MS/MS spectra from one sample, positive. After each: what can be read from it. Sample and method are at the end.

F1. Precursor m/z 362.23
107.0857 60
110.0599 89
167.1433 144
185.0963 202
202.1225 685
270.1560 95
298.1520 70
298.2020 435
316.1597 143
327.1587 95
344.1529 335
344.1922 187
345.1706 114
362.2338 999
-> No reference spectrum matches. Formula: undetermined. Low-mass fragments fit 167.1433 C11H19O+, 110.0599 C6H8NO+, 107.0857 C8H11+. tR 6.1 min.

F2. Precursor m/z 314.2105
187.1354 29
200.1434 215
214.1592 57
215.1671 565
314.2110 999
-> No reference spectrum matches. Formula: undetermined. tR 6.2 min.

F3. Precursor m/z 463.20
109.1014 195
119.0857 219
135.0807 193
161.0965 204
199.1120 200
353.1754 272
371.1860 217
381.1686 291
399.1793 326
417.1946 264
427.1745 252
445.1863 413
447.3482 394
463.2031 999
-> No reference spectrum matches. Formula: undetermined. Low-mass fragments fit 135.0807 C9H11O+, 119.0857 C9H11+, 109.1014 C8H13+. tR 5.9 min.

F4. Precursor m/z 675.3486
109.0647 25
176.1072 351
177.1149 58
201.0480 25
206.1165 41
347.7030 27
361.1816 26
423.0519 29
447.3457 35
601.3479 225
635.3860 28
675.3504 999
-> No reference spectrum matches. Formula: undetermined. Low-mass fragments fit 109.0647 C7H9O+. tR 5.7 min.

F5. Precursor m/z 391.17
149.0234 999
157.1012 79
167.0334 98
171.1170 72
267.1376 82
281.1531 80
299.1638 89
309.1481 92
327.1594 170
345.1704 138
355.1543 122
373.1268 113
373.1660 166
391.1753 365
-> Probably not a sample metabolite as such: calcium adduct ion, CaC16H33NO5S+. (p = 0.53). tR 5.6 min.

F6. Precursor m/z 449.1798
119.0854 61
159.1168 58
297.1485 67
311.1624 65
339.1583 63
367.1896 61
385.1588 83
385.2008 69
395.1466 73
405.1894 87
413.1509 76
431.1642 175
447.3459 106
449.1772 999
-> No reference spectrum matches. Formula: undetermined. Low-mass fragments fit 159.1168 C12H15+, 119.0854 C9H11+. tR 6.0 min.

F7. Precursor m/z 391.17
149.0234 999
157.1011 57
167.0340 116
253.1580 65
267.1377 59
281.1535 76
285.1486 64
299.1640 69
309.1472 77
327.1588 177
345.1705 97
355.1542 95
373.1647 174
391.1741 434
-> Probably not a sample metabolite as such: calcium adduct ion, CaC16H33NO5S+. (p = 0.53). tR 6.1 min.

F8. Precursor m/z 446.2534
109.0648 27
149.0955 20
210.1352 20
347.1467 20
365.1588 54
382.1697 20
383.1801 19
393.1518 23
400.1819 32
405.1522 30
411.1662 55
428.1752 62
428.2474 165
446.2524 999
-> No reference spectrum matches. Formula: undetermined. Low-mass fragments fit 109.0648 C7H9O+. tR 5.9 min.

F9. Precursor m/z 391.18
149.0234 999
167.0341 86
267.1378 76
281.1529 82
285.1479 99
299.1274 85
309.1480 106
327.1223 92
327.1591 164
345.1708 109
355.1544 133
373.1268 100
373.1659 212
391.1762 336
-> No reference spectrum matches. Formula: undetermined. tR 5.5 min.

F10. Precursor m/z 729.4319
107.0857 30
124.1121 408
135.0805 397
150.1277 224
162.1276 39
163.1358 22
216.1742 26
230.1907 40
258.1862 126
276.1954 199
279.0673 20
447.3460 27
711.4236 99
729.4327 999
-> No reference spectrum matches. Formula: undetermined. Low-mass fragments fit 162.1276 C11H16N+, 150.1277 C10H16N+, 135.0805 C9H11O+, 124.1121 C8H14N+, 107.0857 C8H11+. tR 5.9 min.

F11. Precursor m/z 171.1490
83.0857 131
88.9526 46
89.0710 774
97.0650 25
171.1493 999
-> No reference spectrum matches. Formula: undetermined. Low-mass fragments fit 89.0710 C3H9N2O+, 83.0857 C6H11+. tR 5.6 min.

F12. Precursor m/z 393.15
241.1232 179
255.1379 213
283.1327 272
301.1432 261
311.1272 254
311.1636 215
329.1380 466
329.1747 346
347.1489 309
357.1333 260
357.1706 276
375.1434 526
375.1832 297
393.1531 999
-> Probably not a sample metabolite as such: calcium adduct ion, CaC15H31NO6S+. (p = 0.52). tR 5.5 min.

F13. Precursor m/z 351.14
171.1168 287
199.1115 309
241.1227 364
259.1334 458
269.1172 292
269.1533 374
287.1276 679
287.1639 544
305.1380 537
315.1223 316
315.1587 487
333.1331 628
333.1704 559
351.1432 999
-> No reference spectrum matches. Formula: undetermined. Low-mass fragments fit 171.1168 C13H15+. tR 5.5 min.

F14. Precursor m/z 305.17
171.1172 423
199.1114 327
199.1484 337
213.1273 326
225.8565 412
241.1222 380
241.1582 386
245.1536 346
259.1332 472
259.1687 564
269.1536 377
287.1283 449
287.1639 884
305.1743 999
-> Probably not a sample metabolite as such: calcium adduct ion, CaC13H31NO2S+. (p = 0.53). tR 6.2 min.

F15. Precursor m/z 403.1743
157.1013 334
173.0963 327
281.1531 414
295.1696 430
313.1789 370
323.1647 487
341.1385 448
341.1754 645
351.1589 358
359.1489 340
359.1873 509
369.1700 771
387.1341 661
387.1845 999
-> Likely metal adduct ion. (p = 0.76). tR 6.2 min.

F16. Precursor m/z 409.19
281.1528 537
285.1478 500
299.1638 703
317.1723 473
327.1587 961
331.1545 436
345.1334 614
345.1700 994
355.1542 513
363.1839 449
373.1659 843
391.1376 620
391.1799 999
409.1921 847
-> Probably not a sample metabolite as such: calcium adduct ion, CaC17H36NO5Cl+. (p = 0.65). tR 5.6 min.

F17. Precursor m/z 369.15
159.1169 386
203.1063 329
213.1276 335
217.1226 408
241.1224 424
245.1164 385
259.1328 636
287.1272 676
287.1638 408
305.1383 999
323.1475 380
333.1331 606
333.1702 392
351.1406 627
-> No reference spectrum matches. Formula: undetermined. Low-mass fragments fit 159.1169 C12H15+. tR 5.5 min.

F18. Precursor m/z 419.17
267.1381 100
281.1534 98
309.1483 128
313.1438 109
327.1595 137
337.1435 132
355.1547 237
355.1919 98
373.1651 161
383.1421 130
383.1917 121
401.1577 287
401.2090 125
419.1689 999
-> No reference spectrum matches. Formula: undetermined. tR 5.7 min.

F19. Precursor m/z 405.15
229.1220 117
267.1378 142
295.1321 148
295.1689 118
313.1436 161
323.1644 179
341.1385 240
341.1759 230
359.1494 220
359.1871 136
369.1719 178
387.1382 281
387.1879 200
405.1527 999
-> Likely metal adduct ion. (p = 0.74). tR 5.4 min.

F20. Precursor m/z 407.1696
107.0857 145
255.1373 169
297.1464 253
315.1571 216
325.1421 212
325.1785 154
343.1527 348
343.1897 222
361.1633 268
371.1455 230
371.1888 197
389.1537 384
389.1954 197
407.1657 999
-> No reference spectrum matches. Formula: undetermined. Low-mass fragments fit 107.0857 C8H11+. tR 6.2 min.

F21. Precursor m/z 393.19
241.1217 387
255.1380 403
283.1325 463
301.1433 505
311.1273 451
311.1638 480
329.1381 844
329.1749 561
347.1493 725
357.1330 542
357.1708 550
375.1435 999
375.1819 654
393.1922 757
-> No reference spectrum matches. Formula: undetermined. tR 5.7 min.

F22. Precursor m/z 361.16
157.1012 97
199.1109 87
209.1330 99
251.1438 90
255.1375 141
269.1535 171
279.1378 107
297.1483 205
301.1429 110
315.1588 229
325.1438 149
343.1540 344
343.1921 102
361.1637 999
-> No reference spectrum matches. Formula: undetermined. tR 6.1 min.

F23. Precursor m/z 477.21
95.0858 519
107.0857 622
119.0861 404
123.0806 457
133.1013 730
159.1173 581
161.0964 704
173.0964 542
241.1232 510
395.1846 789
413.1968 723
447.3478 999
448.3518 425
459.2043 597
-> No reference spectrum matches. Formula: undetermined. Low-mass fragments fit 159.1173 C12H15+, 133.1013 C10H13+, 123.0806 C8H11O+, 119.0861 C9H11+, 107.0857 C8H11+, 95.0858 C7H11+. tR 6.2 min.

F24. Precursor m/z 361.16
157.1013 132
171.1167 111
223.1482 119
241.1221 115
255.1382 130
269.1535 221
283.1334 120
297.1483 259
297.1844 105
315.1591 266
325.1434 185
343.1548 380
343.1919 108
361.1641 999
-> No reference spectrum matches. Formula: undetermined. Low-mass fragments fit 171.1167 C13H15+. tR 5.7 min.

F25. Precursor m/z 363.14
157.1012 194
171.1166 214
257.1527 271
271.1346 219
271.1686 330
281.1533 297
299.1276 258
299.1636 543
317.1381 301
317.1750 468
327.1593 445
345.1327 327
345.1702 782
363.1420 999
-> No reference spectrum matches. Formula: undetermined. Low-mass fragments fit 171.1166 C13H15+. tR 6.2 min.

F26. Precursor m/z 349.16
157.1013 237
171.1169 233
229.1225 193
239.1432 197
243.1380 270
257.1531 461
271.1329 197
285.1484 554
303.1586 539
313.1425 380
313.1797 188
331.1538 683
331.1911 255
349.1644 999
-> Probably not a sample metabolite as such: calcium adduct ion, CaC14H31NO4S+. (p = 0.56). tR 6.0 min.

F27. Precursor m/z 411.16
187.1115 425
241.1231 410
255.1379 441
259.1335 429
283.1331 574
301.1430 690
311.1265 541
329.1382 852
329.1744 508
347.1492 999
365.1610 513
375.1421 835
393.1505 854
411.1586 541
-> Likely metal adduct ion. (p = 0.66). tR 5.5 min.

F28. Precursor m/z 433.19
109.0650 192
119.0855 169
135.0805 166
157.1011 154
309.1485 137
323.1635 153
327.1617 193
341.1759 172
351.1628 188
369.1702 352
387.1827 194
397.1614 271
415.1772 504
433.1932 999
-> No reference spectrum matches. Formula: undetermined. Low-mass fragments fit 135.0805 C9H11O+, 119.0855 C9H11+, 109.0650 C7H9O+. tR 5.8 min.

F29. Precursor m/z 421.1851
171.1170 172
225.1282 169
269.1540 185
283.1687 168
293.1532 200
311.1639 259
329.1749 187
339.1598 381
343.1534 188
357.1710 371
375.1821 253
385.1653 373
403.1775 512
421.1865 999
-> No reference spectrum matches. Formula: undetermined. Low-mass fragments fit 171.1170 C13H15+. tR 5.7 min.

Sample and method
Source given for the study: environmental samples
Mass spectrometer: Q Exactive
Preparation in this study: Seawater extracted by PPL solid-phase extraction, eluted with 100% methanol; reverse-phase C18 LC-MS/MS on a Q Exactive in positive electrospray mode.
Latitude and longitude as deposited: 34.85 N, 121.42 W
Method: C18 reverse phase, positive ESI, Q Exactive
Material: seawater dissolved organic matter
Extract: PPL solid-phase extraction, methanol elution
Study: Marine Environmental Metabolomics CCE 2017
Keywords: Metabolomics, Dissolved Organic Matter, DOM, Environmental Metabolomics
